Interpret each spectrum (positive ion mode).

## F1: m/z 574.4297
540.3997 11 C31H56O7+•
539.3932 74 C31H55O7+ (loss of H2O + NH3)
314.2769 12
313.2735 100 C19H37O3+
301.1641 52 C15H25O6+
283.1537 42 C15H23O5+
245.1380 38 C12H21O5+
227.1275 42 C12H19O4+
191.1069 26 C12H15O2+
181.1221 26 C11H17O2+
163.1114 24 C11H15O+
149.0960 7 C10H13O+
145.1009 10 C11H13+
139.1119 9 C9H15O+
135.1168 14 C10H15+
121.1010 22
119.0856 7 C9H11+
111.0438 13 C6H7O2+
109.1012 20 C8H13+
97.1011 10 C7H13+
95.0855 18 C7H11+
93.0699 9 C7H9+
85.1010 11 C6H13+
83.0856 12 C6H11+
81.0698 15 C6H9+
71.0855 18 C5H11+
67.0544 10 C5H7+
57.0701 20 C4H9+
Assignment: Best ion formula, uncertain: C31H60NO8+. tR 513 s.

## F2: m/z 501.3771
501.3706 19
483.3675 45 C28H51O6+ (loss of H2O)
314.2771 14
313.2734 86 C19H37O3+ (loss of C9H16O4)
245.1381 65 C12H21O5+
239.2372 7 C16H31O+
227.1275 100 C12H19O4+
191.1069 6 C12H15O2+
189.1119 64 C9H17O4+
171.1009 8 C9H15O3+
135.0804 7 C9H11O+
125.0960 61
123.1165 13 C9H15+
123.0805 6
109.1010 16 C8H13+
107.0855 14 C8H11+
97.1011 51 C7H13+
95.0854 21 C7H11+
95.0490 6 C6H7O+
85.1010 14 C6H13+
83.0854 23 C6H11+
81.0698 19 C6H9+
71.0855 22 C5H11+
69.0698 13 C5H9+
67.0543 13 C5H7+
57.0701 26 C4H9+
57.0338 6 C3H5O+
55.0545 13 C4H7+
Assignment: Best ion formula, uncertain: C28H53O7+. tR 513 s.

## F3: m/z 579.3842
579.3837 100 precursor
323.1803 1
323.1440 6
313.2722 3 C19H37O3+
268.1230 1
267.1197 21 C12H20NaO5+
262.9944 3
234.9986 1
180.9885 2
165.0894 1
151.1110 1 C10H15O+
133.1010 1 C10H13+
121.1009 1
109.1009 2 C8H13+
109.0643 1 C7H9O+
107.0849 1 C8H11+
99.0437 1 C5H7O2+
97.1008 1 C7H13+
95.0854 3 C7H11+
95.0485 1 C6H7O+
93.0696 1 C7H9+
85.1008 1 C6H13+
83.0851 1 C6H11+
81.0699 3 C6H9+
71.0855 2 C5H11+
69.0697 1 C5H9+
67.0541 1 C5H7+
57.0701 2 C4H9+
Assignment: Best ion formula, uncertain: C31H56NaO8+. tR 512 s.

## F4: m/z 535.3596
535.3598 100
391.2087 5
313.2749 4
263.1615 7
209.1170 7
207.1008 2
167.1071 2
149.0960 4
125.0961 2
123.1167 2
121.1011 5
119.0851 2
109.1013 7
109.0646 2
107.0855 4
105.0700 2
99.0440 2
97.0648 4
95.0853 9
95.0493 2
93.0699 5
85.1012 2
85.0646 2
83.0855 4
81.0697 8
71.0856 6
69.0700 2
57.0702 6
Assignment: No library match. Tentative formulas, best first: C29H52NaO7+, score 0.22. Small ions: 149.0960 C10H13O+, 123.1167 C9H15+, 119.0851 C9H11+, 109.1013 C8H13+, 109.0646 C7H9O+, 107.0855 C8H11+, 105.0700 C8H9+, 99.0440 C5H7O2+, 97.0648 C6H9O+, 95.0853 C7H11+, 95.0493 C6H7O+, 93.0699 C7H9+, 85.1012 C6H13+, 85.0646 C5H9O+, 83.0855 C6H11+, 81.0697 C6H9+, 71.0856 C5H11+, 69.0700 C5H9+, 57.0702 C4H9+. tR 513 s.

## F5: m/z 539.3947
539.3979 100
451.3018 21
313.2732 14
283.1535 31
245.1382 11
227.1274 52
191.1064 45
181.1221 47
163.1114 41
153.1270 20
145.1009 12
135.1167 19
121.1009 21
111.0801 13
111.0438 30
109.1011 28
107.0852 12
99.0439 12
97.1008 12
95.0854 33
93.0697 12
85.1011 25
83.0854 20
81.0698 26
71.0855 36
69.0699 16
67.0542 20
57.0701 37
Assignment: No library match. Tentative formulas, best first: C31H55O7+, score 0.44. Small ions: 163.1114 C11H15O+, 153.1270 C10H17O+, 145.1009 C11H13+, 135.1167 C10H15+, 111.0801 C7H11O+, 111.0438 C6H7O2+, 109.1011 C8H13+, 107.0852 C8H11+, 99.0439 C5H7O2+, 97.1008 C7H13+, 95.0854 C7H11+, 93.0697 C7H9+, 85.1011 C6H13+, 83.0854 C6H11+, 81.0698 C6H9+, 71.0855 C5H11+, 69.0699 C5H9+, 67.0542 C5H7+, 57.0701 C4H9+. tR 515 s.

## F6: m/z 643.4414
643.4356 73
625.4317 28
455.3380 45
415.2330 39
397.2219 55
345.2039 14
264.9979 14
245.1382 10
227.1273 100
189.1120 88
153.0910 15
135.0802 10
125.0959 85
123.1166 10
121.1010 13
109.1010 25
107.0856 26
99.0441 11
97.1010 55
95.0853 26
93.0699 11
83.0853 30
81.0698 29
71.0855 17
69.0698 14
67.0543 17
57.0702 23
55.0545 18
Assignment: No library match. Tentative formulas, best first: C35H63O10+, score 0.79; C36H59N4O6+, score 0.17. The first would be C35H62O10 as [M+H]+. Under C35H63O10+: assigned ions: 625.4317 C35H61O9+, 415.2330 C21H35O8+, 397.2219 C21H33O7+, 245.1382 C12H21O5+, 227.1273 C12H19O4+, 189.1120 C9H17O4+, 153.0910 C9H13O2+, 135.0802 C9H11O+, 123.1166 C9H15+, 109.1010 C8H13+, 107.0856 C8H11+, 99.0441 C5H7O2+, 97.1010 C7H13+, 95.0853 C7H11+, 93.0699 C7H9+, 83.0853 C6H11+, 81.0698 C6H9+, 71.0855 C5H11+, 69.0698 C5H9+, 67.0543 C5H7+, 57.0702 C4H9+, 55.0545 C4H7+. Neutral losses: H2O to 625.4317. tR 515 s.

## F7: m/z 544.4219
509.3856 14
335.2552 25
313.2733 33 C19H37O3+
289.1030 15
233.0758 68
225.1118 27 C12H17O4+
207.1015 51 C12H15O3+
153.0908 36 C9H13O2+
149.0963 30 C10H13O+
133.1012 100 C10H13+
125.0959 14
111.0802 21 C7H11O+
109.1011 36 C8H13+
109.0645 55 C7H9O+
107.0855 30 C8H11+
105.0698 14 C8H9+
99.0440 36 C5H7O2+
97.1011 28 C7H13+
97.0648 24 C6H9O+
95.0854 56 C7H11+
95.0492 57 C6H7O+
85.1012 22 C6H13+
83.0855 41 C6H11+
81.0698 60 C6H9+
71.0856 31 C5H11+
69.0699 22 C5H9+
67.0544 14 C5H7+
57.0702 42 C4H9+
Assignment: Best ion formula, uncertain: C30H58NO7+. tR 515 s.

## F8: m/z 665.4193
665.4215 100 precursor
478.3198 2
477.3174 13 C26H46NaO6+ (loss of C9H16O4)
455.3364 2 C26H47O6+
437.2142 7 C21H34NaO8+
311.2939 6 C20H39O2+
309.2770 3 C18H38NaO2+
249.1087 1 C12H18NaO4+
227.1270 6 C12H19O4+
211.0939 11 C9H16NaO4+
209.0778 1 C9H14NaO4+
189.1118 4 C9H17O4+
149.0958 1 C10H13O+
125.0959 6
109.1010 3 C8H13+
107.0853 2 C8H11+
99.0439 1 C5H7O2+
97.1011 5 C7H13+
95.0854 4 C7H11+
93.0696 1 C7H9+
89.0595 1
85.1009 1 C6H13+
83.0855 2 C6H11+
81.0699 3 C6H9+
71.0854 2 C5H11+
69.0697 1 C5H9+
67.0544 2 C5H7+
57.0701 3 C4H9+
Assignment: Best ion formula, uncertain: C35H62NaO10+. tR 514 s.

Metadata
Mass spectrometer: Q Exactive
Run type: blank
Method: C18 positive ESI Q Exactive Plus
Data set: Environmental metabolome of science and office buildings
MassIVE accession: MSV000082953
